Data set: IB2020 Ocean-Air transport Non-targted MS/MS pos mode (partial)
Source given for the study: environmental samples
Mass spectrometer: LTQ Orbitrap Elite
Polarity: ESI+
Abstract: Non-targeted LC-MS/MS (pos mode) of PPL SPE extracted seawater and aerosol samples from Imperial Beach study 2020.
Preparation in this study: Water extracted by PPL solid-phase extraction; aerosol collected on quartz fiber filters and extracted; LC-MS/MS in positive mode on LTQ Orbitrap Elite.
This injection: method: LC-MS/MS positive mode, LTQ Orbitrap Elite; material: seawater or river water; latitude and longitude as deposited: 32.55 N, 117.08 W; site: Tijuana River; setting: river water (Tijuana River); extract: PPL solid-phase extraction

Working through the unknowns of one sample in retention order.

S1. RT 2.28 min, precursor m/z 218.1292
above 30% of base peak: m/z 56.0492 [C3H6N+], 97.0757 [C5H9N2+], 158.1174, 159.0915 [C10H11N2+], 187.0865 [C11H11N2O+], 218.1292 [precursor]
10-30%: m/z 99.0914 [C5H11N2+], 125.0707 [C6H9N2O+]
below 10%: m/z 58.0649 [C3H8N+], 70.0648 [C4H8N+], 114.0659 [C4H8N3O+], 118.0648, 134.0450, 137.0961, 140.1069 [C8H14NO+], 142.1226, 146.0598 [C9H8NO+], 161.0703, 177.1021 [C10H13N2O+], 182.1174, 200.1291, 203.1053
What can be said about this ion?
Likely Noramidopyrine, CNc1c(C)n(C)n(-c2ccccc2)c1=O (C12H15N3O, [M+H]+).
Structure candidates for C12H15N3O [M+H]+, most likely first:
- Noramidopyrine, CNc1c(C)n(C)n(-c2ccccc2)c1=O (0.79)
- other (0.21)

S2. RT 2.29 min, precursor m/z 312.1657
above 30% of base peak: m/z 70.0648, 101.0591 [C5H9O2+], 107.0487 [C7H7O+], 115.0749 [C6H11O2+], 117.0542 [C5H9O3+], 132.1017, 139.0385 [C7H7O3+], 167.1179, 215.1381, 221.1004 [C9H17O6+], 252.1186, 266.1024, 266.1375, 276.0842, 276.1201, 280.1764, 294.0958, 294.1343, 294.1753
10-30%: m/z 103.0382 [C4H7O3+], 118.0854, 195.1120
Identity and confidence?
Best ion formula, uncertain: C12H26NO8+. This scan alone may not settle the call.

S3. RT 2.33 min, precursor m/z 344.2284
above 30% of base peak: m/z 87.0437 [C4H7O2+], 175.0962 [C8H15O4+]
10-30%: m/z 85.0280 [C4H5O2+], 131.0700 [C6H11O3+], 136.0755, 165.0906 [C10H13O2+], 327.0974
below 10%: m/z 84.0803, 88.0213, 88.0471, 119.0856 [C9H11+], 119.9933, 137.0961 [C9H13O+], 144.1021, 147.0798 [C10H11O+], 157.0859 [C8H13O3+], 176.0993, 183.1008 [C10H15O3+], 263.1496, 281.1411, 299.1031, 327.1349
What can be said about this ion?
Likely heptaethylene glycol, OCCOCCOCCOCCOCCOCCOCCO (C14H30O8, [M+NH4]+). This scan alone may not settle the call.
Structure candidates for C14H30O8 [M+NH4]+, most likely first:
- heptaethylene glycol, OCCOCCOCCOCCOCCOCCOCCO (0.73)
- other (0.27)

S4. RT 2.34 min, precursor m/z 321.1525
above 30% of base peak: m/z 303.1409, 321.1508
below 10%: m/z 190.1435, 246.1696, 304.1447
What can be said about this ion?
Losses from the precursor: H2O to 303.1409. Formula candidates: C18H25O3S+ 0.32.

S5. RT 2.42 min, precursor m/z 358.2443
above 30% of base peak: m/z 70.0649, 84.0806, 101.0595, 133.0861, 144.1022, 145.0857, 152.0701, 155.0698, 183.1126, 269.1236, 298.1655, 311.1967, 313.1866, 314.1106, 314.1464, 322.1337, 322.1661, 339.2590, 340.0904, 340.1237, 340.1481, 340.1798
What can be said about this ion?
Best ion formula, uncertain: C15H36NO8+. This scan alone may not settle the call.

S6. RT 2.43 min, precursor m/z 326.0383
above 30% of base peak: m/z 308.0266 [C11H10N5O2S2+], 326.0373 [precursor]
10-30%: m/z 233.0362, 260.0232 [C10H6N5O2S+], 261.0310 [C10H7N5O2S+•]
below 10%: m/z 87.0437, 232.0285 [C9H6N5OS+], 234.0437, 246.0438, 279.0236, 280.0312 [C10H10N5OS2+], 295.0188 [C10H9N5O2S2+•]
What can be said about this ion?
Likely Urothion, CSc1c(C(O)CO)sc2nc3nc(N)[nH]c(=O)c3nc12 (C11H11N5O3S2, [M+H]+). Class: Pteridines and derivatives.
Structure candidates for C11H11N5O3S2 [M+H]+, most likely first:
- Urothion, CSc1c(C(O)CO)sc2nc3nc(N)[nH]c(=O)c3nc12 (0.77)
- other (0.23)

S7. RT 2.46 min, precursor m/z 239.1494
above 30% of base peak: m/z 89.0592 [C4H9O2+ (*CCOCCO)], 133.0855 [C6H13O3+ (*CCOCCOCCO)]
10-30%: m/z 221.1277
below 10%: m/z 107.0698 [C4H11O3+ (*OCCOCCO)], 130.0856, 138.0659, 151.0960 [C6H15O4+ (*OCCOCCOCCO)], 163.0722, 177.1119 [C8H17O4+ (*CCOCCOCCOCCO)], 193.0732, 195.1234, 221.0929
Best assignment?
Likely pentaethylene glycol, OCCOCCOCCOCCOCCO (C10H22O6, [M+H]+).
Structure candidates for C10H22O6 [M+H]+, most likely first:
- pentaethylene glycol, OCCOCCOCCOCCOCCO (0.82)
- other (0.18)

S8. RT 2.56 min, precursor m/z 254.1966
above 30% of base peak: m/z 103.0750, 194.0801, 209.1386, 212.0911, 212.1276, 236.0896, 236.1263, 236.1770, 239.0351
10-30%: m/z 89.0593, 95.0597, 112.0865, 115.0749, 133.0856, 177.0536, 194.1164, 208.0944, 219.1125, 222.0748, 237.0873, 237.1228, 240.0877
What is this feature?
Best ion formula, uncertain: C11H28NO5+. This scan alone may not settle the call.
